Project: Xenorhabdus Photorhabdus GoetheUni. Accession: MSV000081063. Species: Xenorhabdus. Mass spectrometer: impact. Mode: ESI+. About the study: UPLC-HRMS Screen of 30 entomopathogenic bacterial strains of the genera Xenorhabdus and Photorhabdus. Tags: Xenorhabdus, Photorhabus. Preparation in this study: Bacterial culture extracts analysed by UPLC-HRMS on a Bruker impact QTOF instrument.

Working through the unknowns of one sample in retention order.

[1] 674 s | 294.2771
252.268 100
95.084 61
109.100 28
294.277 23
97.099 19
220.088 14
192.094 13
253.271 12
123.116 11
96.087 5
Tentative composition C19H36NO+. This ion alone may not settle the call.
Annotated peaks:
  294.277 precursor
  252.268 C17H34N+ loss of C2H2O
  123.116 C9H15+ loss of C10H21NO
  109.100 C8H13+ loss of C11H23NO
  97.099 C7H13+ loss of C12H23NO
  95.084 C7H11+ loss of C12H25NO

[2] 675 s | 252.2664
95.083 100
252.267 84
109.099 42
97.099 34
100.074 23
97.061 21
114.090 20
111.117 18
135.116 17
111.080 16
Tentative composition C17H34N+.
Annotated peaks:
  252.267 precursor
  135.116 C10H15+ loss of C7H19N
  111.117 C8H15+ loss of C9H19N
  109.099 C8H13+ loss of C9H21N
  97.099 C7H13+ loss of C10H21N
  95.083 C7H11+ loss of C10H23N

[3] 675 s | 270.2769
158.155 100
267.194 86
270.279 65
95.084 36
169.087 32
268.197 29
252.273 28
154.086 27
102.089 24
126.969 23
Tentative composition C17H36NO+. A better scan would help confirm this. Some main peaks are unassigned, so the spectrum may be mixed.

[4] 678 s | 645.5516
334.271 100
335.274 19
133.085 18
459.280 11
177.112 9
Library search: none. Tentative formulas, best first: C38H78O5P+ (81% of fragment height).

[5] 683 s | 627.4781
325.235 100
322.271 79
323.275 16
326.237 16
Tentative composition C34H68NaO8+. This ion alone may not settle the call.

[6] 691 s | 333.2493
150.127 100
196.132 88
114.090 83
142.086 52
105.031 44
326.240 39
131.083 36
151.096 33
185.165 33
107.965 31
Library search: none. Tentative formulas, best first: C20H33N2O2+ (57% of fragment height). Low-mass fragments fit 150.127 C10H16N+.

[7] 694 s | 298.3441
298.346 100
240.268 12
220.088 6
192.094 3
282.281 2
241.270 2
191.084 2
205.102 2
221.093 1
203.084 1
Tentative composition C20H44N+. A better scan would help confirm this.

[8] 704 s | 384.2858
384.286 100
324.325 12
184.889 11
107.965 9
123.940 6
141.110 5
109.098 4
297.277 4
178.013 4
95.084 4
Tentative composition C23H39NNaO2+. This ion alone may not settle the call.

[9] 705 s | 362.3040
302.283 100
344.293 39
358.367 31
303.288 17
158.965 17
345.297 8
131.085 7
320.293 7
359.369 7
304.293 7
Tentative composition C23H40NO2+.
Annotated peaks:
  344.293 C23H38NO+ loss of H2O
  320.293 C21H38NO+ loss of C2H2O
  302.283 C21H36N+ loss of C2H4O2
  131.085 C10H11+

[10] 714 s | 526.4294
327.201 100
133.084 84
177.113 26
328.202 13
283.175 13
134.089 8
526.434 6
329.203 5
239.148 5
The ion is C27H60NO8+. Likely class: Organooxygen compounds. A better scan would help confirm this.
Annotated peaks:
  327.201 C14H31O8+ loss of C13H29N
  239.148 C10H23O6+

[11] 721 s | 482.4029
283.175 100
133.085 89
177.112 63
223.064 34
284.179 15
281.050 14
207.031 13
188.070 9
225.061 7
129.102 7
Likely formula C25H52O7 ([M+NH4]+, ion C25H56NO7+). A better scan would help confirm this.
Annotated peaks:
  283.175 C12H27O7+ loss of C13H29N
Chance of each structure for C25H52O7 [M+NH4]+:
  CCCCCCCCCCCCCOCCOCCOCCOCCOCCOCCO, p=0.19
  CCCCCCCCCCCC(C)OCCOCCOCCOCCOCCOCCO (in silico), p=0.06
  none of these, p=0.75

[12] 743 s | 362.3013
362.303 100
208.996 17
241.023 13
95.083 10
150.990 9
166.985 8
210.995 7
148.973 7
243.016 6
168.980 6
The ion is C21H41NNaO2+. This ion alone may not settle the call.

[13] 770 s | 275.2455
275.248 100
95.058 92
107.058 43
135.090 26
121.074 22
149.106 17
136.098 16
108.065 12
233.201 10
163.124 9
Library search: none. Tentative formulas, best first: C18H31N2+ (74% of fragment height).

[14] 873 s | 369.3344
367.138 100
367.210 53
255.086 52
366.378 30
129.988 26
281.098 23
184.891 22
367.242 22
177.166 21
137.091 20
Tentative composition C23H45O3+. This ion alone may not settle the call. Some main peaks are unassigned, so the spectrum may be mixed.

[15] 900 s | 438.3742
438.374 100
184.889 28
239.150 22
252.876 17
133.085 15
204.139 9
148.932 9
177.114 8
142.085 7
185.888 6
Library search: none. No confident formula.
